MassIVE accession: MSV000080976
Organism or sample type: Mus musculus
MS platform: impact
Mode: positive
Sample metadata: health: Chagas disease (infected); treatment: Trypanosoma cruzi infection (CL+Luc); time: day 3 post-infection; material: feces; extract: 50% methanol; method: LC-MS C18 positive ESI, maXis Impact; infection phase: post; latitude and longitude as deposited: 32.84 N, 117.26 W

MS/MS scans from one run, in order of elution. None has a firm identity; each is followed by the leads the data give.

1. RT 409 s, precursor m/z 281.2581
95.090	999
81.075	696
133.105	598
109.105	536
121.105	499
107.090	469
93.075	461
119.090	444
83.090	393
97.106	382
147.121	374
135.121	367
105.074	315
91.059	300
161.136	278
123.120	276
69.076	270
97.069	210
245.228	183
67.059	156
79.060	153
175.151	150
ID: No confident formula. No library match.

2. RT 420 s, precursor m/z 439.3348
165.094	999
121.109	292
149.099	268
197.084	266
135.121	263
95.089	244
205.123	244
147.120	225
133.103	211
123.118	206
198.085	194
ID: No confident formula. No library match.

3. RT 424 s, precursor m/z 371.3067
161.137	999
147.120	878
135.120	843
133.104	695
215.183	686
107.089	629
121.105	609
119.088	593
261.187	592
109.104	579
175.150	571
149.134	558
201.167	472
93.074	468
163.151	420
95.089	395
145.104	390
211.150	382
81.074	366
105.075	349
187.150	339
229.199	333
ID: No confident formula. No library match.

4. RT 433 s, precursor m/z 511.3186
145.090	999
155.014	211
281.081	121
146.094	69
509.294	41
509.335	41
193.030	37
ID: Ion formula probably C26H49NaO6P+. This ion alone may not settle the call. Much of the strong signal is not assigned to this ion.

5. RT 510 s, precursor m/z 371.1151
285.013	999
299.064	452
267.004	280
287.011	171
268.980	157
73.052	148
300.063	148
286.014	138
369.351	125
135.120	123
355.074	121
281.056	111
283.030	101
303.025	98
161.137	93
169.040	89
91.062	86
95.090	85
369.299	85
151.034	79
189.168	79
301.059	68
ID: Likely siloxane background ion.

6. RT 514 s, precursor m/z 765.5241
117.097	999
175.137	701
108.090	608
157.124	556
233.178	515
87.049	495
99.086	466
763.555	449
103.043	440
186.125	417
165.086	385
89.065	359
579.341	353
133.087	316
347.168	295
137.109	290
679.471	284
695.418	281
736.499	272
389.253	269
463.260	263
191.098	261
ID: No confident formula. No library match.

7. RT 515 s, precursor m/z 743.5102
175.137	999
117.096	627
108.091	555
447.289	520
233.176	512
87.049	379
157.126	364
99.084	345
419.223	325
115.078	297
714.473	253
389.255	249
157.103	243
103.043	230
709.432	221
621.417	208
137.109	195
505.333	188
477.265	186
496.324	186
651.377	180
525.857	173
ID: No confident formula. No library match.

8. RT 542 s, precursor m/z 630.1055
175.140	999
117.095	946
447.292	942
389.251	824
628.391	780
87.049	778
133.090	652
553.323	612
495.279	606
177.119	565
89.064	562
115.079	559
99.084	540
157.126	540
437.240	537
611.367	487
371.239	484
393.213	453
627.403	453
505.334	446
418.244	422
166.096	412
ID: Likely siloxane background ion. This scan alone may not settle the call.

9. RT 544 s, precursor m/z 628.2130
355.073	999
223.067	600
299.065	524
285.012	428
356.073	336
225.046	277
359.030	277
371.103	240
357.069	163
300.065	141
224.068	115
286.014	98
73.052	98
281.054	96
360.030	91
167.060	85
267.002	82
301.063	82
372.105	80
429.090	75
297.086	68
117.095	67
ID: Likely siloxane background ion.

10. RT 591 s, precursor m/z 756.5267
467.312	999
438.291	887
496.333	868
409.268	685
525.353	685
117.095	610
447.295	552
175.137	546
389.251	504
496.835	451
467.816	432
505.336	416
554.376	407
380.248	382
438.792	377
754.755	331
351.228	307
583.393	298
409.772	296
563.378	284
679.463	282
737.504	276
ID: Tentative formulas, best first: C41H74NO11+, score 0.13. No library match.

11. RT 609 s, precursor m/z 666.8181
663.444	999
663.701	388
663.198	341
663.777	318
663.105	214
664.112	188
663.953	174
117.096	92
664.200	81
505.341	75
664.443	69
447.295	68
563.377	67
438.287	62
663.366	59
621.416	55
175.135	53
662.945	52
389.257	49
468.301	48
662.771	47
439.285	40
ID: Likely inorganic or metal-containing ion. This scan alone may not settle the call.

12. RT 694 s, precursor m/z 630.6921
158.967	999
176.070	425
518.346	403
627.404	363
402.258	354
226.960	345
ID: Likely inorganic or metal-containing ion. This scan alone may not settle the call.

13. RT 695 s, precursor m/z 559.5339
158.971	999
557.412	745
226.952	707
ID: Likely inorganic or metal-containing ion. This scan alone may not settle the call.

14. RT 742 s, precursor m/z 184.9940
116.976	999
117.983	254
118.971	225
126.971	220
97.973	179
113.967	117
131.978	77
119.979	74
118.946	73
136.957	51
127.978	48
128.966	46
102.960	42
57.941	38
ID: Likely inorganic or metal-containing ion.

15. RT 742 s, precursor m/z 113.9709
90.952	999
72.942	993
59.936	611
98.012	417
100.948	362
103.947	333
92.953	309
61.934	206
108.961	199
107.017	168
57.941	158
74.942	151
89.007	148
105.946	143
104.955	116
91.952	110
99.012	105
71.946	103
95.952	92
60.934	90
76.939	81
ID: Likely inorganic or metal-containing ion.

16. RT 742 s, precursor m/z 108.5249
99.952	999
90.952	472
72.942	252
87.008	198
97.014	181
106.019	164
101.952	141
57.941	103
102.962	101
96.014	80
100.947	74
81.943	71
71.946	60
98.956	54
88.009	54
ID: Likely inorganic or metal-containing ion.
